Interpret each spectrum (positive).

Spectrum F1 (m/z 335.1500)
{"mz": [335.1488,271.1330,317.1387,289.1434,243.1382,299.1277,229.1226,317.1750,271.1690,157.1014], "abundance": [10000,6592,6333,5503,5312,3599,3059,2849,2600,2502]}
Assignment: Likely formula C18H22O6 ([M+H]+, ion C18H23O6+). Retention 332 s.
Peak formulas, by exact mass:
- 335.1488 = C18H23O6+ precursor
- 317.1387 = C18H21O5+ loss of H2O
- 299.1277 = C18H19O4+ loss of 2 H2O
- 289.1434 = C17H21O4+ loss of CH2O2
- 271.1330 = C17H19O3+ loss of CH2O2 + H2O
- 243.1382 = C16H19O2+ loss of C2H4O4
- 229.1226 = C15H17O2+ loss of C3H6O4

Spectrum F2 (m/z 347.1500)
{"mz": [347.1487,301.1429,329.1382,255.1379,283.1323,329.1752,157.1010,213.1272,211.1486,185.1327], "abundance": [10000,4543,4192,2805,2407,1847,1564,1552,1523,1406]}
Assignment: Likely formula C19H22O6 ([M+H]+, ion C19H23O6+). Retention 325 s.
Chance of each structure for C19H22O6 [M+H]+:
- 0.17 Gibberellic acid, C=C1CC23CC1(O)CCC2C12C=CC(O)C(C)(C(=O)O1)C2C3C(=O)O
- 0.06 Ponalactone A, CC(C)C1OC(=O)C=C2C1=CC1OC(=O)C3(C)C(O)C4OC4C2(C)C13
- 0.77 something else
Peak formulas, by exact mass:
- 347.1487 = C19H23O6+ precursor
- 329.1382 = C19H21O5+ loss of H2O
- 301.1429 = C18H21O4+ loss of CH2O2
- 283.1323 = C18H19O3+ loss of CH2O2 + H2O
- 255.1379 = C17H19O2+ loss of C2H4O4
- 213.1272 = C15H17O+ loss of C4H6O5
- 211.1486 = C16H19+ loss of C3H4O6
- 185.1327 = C14H17+ loss of C5H6O6

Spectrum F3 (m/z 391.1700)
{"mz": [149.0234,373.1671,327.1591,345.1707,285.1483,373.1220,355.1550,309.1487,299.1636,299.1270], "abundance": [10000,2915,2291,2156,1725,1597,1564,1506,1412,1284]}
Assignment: Reads as calcium adduct ion (CaC16H33NO5S+). Retention 334 s.

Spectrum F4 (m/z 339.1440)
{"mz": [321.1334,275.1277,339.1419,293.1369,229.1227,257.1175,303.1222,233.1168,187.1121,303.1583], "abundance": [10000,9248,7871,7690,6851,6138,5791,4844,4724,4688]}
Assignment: Precursor loses H2O to 321.1334, 2 H2O to 303.1222, CH2O2 + H2O to 275.1277. Retention 315 s.

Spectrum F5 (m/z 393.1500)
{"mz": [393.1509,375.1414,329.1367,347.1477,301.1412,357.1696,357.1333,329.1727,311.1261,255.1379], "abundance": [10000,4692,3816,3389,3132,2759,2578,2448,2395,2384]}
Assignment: Reads as calcium adduct ion (CaC15H31NO6S+). Retention 332 s.

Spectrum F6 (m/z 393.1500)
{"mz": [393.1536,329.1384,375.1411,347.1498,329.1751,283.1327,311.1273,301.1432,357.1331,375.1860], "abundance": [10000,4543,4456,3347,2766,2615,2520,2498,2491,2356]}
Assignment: Reads as calcium adduct ion (CaC15H31NO6S+). Retention 321 s.

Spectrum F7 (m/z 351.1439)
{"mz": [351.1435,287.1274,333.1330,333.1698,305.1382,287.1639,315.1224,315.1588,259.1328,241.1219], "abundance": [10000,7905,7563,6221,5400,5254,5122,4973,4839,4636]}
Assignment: Likely formula C18H22O7 ([M+H]+, ion C18H23O7+). Retention 329 s.
Peak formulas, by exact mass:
- 351.1435 = C18H23O7+ precursor
- 333.1330 = C18H21O6+ loss of H2O
- 315.1224 = C18H19O5+ loss of 2 H2O
- 305.1382 = C17H21O5+ loss of CH2O2
- 287.1274 = C17H19O4+ loss of CH2O2 + H2O
- 259.1328 = C16H19O3+ loss of C2H4O4
- 241.1219 = C16H17O2+ loss of C2H6O5

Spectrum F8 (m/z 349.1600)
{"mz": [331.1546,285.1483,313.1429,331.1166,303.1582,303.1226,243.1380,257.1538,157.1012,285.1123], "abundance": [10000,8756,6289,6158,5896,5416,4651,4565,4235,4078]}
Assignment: Not annotated. Retention 318 s.

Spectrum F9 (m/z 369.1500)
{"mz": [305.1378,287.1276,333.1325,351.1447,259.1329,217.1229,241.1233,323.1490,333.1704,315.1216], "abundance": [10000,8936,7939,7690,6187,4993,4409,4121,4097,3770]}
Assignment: No annotation. Retention 322 s.

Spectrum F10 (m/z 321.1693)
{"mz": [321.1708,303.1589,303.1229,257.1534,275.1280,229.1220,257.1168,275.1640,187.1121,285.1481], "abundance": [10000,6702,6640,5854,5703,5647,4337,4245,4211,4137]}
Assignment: Likely formula C18H24O5 ([M+H]+, ion C18H25O5+). Retention 331 s.
Peak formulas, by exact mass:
- 321.1708 = C18H25O5+ precursor
- 303.1589 = C18H23O4+ loss of H2O
- 285.1481 = C18H21O3+ loss of 2 H2O
- 275.1640 = C17H23O3+ loss of CH2O2
- 275.1280 = C16H19O4+ loss of C2H6O
- 257.1534 = C17H21O2+ loss of CH2O2 + H2O
- 257.1168 = C16H17O3+ loss of C2H8O2
- 229.1220 = C15H17O2+ loss of C3H8O3
- 187.1121 = C13H15O+ loss of C5H10O4

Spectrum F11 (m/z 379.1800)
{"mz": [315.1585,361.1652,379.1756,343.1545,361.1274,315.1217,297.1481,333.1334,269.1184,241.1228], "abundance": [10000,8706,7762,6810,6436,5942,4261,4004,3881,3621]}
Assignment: No confident match or formula. Retention 320 s.

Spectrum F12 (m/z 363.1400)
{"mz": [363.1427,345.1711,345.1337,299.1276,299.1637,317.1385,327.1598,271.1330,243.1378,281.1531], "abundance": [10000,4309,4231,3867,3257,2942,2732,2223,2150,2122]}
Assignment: Not annotated. Retention 327 s.

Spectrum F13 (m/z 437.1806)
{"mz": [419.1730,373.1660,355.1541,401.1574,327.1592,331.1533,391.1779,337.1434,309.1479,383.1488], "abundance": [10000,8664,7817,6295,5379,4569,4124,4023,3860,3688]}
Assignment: Precursor loses 3 H2O to 383.1488, CH2O2 + H2O to 373.1660. Retention 321 s.

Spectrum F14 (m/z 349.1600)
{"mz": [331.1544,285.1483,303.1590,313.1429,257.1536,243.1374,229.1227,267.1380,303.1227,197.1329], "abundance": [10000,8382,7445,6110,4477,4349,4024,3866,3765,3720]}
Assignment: No annotation. Retention 329 s.

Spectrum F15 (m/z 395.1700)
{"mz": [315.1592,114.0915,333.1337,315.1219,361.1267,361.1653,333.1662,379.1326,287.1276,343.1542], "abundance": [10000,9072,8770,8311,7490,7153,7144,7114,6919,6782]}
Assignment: Likely formula C20H26O8 ([M+H]+, ion C20H27O8+). Retention 318 s.
Peak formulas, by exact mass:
- 333.1337 = C18H21O6+ loss of C2H6O2
- 315.1592 = C19H23O4+ loss of CH4O4
- 315.1219 = C18H19O5+ loss of C2H8O3
- 287.1276 = C17H19O4+ loss of C3H8O4

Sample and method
Source given for the study: environmental samples
Mass spectrometer: Q Exactive
Sample metadata: extract: PPL solid-phase extraction, methanol elution; method: C18 reverse phase, positive ESI, Q Exactive; latitude and longitude as deposited: 34.85 N, 121.54 W; material: seawater dissolved organic matter
Data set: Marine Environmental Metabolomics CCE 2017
